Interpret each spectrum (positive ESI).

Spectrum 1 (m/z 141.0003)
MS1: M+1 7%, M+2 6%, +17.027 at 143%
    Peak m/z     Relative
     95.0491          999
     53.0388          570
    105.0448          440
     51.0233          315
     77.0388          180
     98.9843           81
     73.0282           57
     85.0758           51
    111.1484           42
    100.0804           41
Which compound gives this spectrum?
Composition C6H5O2S+; not identified further. May be an in-source fragment. Much of the strong signal is not assigned to this ion. It comes off at 558 s. Energy setting: 57.

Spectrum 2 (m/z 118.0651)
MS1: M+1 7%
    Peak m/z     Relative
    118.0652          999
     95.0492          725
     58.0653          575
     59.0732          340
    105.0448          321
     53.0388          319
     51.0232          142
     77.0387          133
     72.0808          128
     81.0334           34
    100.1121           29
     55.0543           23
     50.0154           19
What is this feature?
Composition C8H8N+; not identified further. It comes off at 559 s. Energy setting: 57.

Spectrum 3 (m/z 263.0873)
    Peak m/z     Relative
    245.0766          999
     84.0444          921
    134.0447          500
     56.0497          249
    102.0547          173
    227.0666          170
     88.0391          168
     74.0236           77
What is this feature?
[M+H]+ of C9H14N2O7; a weak lead is NC(CCC(=O)O)C(=O)NC(CC(=O)O)C(=O)O or something close to it. It comes off at 560 s. Energy setting: 57.
Peaks:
- 56.0497 = C3H6N+
- 74.0236 = C2H4NO2+
- 84.0444 = C4H6NO+
- 88.0391 = C3H6NO2+
- 102.0547 = C4H8NO2+
- 134.0447 = C4H8NO4+
- 227.0666 = C9H11N2O5+ loss of 2 H2O
- 245.0766 = C9H13N2O6+ loss of H2O
Structure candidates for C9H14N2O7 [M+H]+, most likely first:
- NC(CCC(=O)O)C(=O)NC(CC(=O)O)C(=O)O: 70%
- Glutamylaspartate, NC(CCC(=O)NC(CC(=O)O)C(=O)O)C(=O)O: 7%
- other: 23%

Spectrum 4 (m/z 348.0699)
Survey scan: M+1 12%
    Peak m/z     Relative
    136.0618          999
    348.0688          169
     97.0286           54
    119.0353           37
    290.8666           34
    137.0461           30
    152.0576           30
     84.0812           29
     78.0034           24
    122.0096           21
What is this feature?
Likely adenosine 5'-monophosphate, Nc1ncnc2c1ncn2C1OC(COP(=O)(O)O)C(O)C1O (C10H14N5O7P, [M+H]+). Class: Purine nucleotides. It comes off at 561 s. Energy setting: 57.
Peaks:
- 97.0286 = C5H5O2+
- 136.0618 = C5H6N5+ protonated adenine
- 348.0688 = C10H15N5O7P+ (precursor)
Structure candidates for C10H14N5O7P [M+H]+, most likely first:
- adenosine 5'-monophosphate, Nc1ncnc2c1ncn2C1OC(COP(=O)(O)O)C(O)C1O: 77%
- 2'-Adenylic acid, Nc1ncnc2c1ncn2C1OC(CO)C(O)C1OP(=O)(O)O: 4%
- 3'-AMP, Nc1ncnc2c1ncn2C1OC(CO)C(OP(=O)(O)O)C1O: 3%
- other: 16%

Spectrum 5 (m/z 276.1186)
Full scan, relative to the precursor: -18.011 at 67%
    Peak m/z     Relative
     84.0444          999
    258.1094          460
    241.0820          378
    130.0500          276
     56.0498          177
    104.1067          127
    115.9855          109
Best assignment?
[M+H]+ of C10H17N3O6; a weak lead is gamma-Glutamylglutamine, NC(=O)CCC(NC(=O)CCC(N)C(=O)O)C(=O)O or something close to it. It comes off at 562 s. Energy setting: 57.
Peaks:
- 56.0498 = C3H6N+
- 84.0444 = C4H6NO+
- 104.1067 = C5H14NO+
- 115.9855 = C2N2O4+•
- 130.0500 = C5H8NO3+
- 241.0820 = C10H13N2O5+ loss of H2O + NH3
Structure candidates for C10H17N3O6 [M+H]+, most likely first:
- Gln-Glu, NC(=O)CCC(N)C(=O)NC(CCC(=O)O)C(=O)O: 7%
- Glu-Gln, NC(=O)CCC(NC(=O)C(N)CCC(=O)O)C(=O)O: 7%
- gamma-Glutamylglutamine, NC(=O)CCC(NC(=O)CCC(N)C(=O)O)C(=O)O: 6%
- other: 80%

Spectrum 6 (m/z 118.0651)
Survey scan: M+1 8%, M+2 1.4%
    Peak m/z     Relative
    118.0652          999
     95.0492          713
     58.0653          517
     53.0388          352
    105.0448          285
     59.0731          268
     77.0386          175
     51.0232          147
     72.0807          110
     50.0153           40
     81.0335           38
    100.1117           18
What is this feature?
Composition C8H8N+; not identified further. It comes off at 564 s. Energy setting: 57.

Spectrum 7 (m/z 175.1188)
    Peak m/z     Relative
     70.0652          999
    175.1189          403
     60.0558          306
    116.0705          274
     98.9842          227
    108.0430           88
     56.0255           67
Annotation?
Likely Arginine, NC(N)=NCCCC(N)C(=O)O (C6H14N4O2, [M+H]+). It comes off at 564 s. Energy setting: 57.
Peaks:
- 70.0652 = C4H8N+
- 116.0705 = C5H10NO2+ (*CCCC(N)C(=O)O)
- 175.1189 = C6H15N4O2+ (precursor)
Structure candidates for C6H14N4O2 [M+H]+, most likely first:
- Arginine, NC(N)=NCCCC(N)C(=O)O: 87%
- other: 13%

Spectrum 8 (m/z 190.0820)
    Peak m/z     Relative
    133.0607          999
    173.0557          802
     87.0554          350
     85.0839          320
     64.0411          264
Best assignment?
Ion C6H12N3O4+, likely [M+H]+ of C6H11N3O4; structure open. It comes off at 565 s. Energy setting: 57.
Peaks:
- 87.0554 = C3H7N2O+
- 133.0607 = C4H9N2O3+ loss of C2H3NO
- 173.0557 = C6H9N2O4+ loss of NH3
Structure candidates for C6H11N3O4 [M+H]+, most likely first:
- Gly-Gly-Gly, NCC(=O)NCC(=O)NCC(=O)O: 44%
- formamidomethyl (2S)-2,4-diamino-4-oxobutanoate, NC(=O)CC(N)C(=O)OCNC=O: 9%
- Diglycylglycin, NCC(=O)N(CC(=O)O)C(=O)CN: 3%
- other: 44%

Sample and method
Species: Homo sapiens; Rickettsia parkeri
MS platform: Thermo Q Exactive HF hybrid Orbitrap
Study design: Human A549 lung cells were infected with the obligate intracellular bacterium Rickettsia parkeri or mock-infected, and analysed by metabolomics and lipidomics after 4 days. The aim was to find host metabolic pathways depleted in infected cells that match pathways predicted to be lost in Rickettsiaceae.
Material: A549 cells
Strain: A549
Time: 4 days
Treatment: Rickettsia parkeri infection
Sample metadata: genotype: Rickettsia parkeri & human
Study: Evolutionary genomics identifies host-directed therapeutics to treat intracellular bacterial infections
